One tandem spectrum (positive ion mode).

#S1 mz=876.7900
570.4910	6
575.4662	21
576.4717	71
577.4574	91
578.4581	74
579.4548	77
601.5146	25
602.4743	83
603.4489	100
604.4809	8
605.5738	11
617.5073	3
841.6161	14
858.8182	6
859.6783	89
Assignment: Tentative composition C55H104NO6+. The selected precursor is its M+2 isotope peak. It comes off at 27.7 min.

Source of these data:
Sample origin: Homo sapiens
MS platform: LTQ Velos ETD
Preparation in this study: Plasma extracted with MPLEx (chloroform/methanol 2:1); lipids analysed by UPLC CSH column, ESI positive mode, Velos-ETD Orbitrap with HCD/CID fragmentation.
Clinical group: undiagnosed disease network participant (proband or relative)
Material: blood plasma
Method: LC-MS/MS lipidomics, positive mode
Dataset: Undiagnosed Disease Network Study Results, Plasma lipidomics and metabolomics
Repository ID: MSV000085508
